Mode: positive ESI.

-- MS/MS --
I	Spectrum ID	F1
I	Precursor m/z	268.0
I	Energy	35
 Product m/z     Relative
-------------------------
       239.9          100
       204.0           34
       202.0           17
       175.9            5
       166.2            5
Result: Reads as inorganic or metal-containing ion. Estimated probability 0.80. RT 2.5 min.

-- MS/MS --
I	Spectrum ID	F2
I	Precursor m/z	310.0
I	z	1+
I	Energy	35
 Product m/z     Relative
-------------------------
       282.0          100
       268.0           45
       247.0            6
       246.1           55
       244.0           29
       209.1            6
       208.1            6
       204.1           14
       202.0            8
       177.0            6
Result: Reads as inorganic or metal-containing ion. A better scan would help confirm this. Estimated probability 0.78. RT 2.5 min.

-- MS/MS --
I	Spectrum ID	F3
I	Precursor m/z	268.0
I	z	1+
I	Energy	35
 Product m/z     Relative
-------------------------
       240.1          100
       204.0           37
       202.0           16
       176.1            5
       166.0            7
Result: Reads as inorganic or metal-containing ion. A better scan would help confirm this. Estimated probability 0.78. RT 2.4 min.

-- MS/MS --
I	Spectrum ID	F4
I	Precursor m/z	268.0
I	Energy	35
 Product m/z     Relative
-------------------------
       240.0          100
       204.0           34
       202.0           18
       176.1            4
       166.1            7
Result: Reads as inorganic or metal-containing ion. A better scan would help confirm this. Estimated probability 0.78. RT 2.4 min.

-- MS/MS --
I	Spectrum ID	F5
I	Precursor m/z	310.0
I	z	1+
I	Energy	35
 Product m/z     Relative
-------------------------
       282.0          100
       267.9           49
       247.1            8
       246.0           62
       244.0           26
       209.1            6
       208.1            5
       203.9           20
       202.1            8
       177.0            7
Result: Reads as inorganic or metal-containing ion. A better scan would help confirm this. Estimated probability 0.78. RT 2.4 min.

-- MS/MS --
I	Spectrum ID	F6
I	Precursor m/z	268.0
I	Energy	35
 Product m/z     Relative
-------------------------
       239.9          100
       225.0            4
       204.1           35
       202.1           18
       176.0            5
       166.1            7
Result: Reads as inorganic or metal-containing ion. A better scan would help confirm this. Estimated probability 0.78. RT 2.5 min.

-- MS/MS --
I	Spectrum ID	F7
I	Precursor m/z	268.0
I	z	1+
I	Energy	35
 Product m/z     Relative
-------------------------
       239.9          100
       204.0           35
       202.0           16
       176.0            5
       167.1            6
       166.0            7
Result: Reads as inorganic or metal-containing ion. A better scan would help confirm this. Estimated probability 0.78. RT 2.4 min.

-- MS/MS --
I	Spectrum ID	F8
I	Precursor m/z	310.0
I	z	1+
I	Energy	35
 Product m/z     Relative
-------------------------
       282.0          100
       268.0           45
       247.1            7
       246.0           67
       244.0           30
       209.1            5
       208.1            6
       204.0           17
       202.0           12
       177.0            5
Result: Reads as inorganic or metal-containing ion. A better scan would help confirm this. Estimated probability 0.78. RT 2.5 min.

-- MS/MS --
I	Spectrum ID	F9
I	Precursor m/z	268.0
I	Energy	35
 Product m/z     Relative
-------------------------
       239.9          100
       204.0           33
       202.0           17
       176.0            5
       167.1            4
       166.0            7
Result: Reads as inorganic or metal-containing ion. A better scan would help confirm this. Estimated probability 0.78. RT 2.4 min.

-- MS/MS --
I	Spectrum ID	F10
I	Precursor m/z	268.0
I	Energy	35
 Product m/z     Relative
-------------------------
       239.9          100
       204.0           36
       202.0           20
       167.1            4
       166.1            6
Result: Reads as inorganic or metal-containing ion. A better scan would help confirm this. Estimated probability 0.78. RT 2.5 min.

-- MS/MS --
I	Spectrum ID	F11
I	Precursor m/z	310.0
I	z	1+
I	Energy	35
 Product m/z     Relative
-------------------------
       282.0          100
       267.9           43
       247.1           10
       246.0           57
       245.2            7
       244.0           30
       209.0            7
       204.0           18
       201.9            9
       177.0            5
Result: Reads as inorganic or metal-containing ion. A better scan would help confirm this. Estimated probability 0.78. RT 2.4 min.

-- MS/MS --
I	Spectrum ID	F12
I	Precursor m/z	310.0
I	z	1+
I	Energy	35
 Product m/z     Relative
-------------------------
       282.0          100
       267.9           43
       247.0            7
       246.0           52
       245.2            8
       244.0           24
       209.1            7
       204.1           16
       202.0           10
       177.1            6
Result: Reads as inorganic or metal-containing ion. A better scan would help confirm this. Estimated probability 0.78. RT 2.5 min.

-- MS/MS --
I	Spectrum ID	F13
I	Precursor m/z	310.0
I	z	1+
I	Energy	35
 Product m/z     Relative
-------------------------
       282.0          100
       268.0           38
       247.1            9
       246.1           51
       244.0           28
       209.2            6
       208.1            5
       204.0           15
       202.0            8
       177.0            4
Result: Reads as inorganic or metal-containing ion. A better scan would help confirm this. Estimated probability 0.78. RT 2.5 min.

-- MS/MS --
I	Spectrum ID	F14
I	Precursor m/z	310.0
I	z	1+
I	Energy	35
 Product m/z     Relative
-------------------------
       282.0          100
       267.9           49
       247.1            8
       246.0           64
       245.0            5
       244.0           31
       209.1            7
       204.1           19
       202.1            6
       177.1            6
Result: Reads as inorganic or metal-containing ion. A better scan would help confirm this. Estimated probability 0.78. RT 2.4 min.

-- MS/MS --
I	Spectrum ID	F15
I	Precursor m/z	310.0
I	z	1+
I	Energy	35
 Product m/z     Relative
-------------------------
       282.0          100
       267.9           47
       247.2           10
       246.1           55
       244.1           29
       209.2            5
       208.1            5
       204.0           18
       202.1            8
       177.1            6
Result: Reads as inorganic or metal-containing ion. A better scan would help confirm this. Estimated probability 0.78. RT 2.4 min.

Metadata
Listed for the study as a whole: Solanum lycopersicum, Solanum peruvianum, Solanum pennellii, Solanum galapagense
MS platform: LTQ-FT (Thermo Fisher Scientific)
Sample metadata: tissue: fruit; cultivar: LA1589; organism: Solanum pimpinellifolium
Dataset: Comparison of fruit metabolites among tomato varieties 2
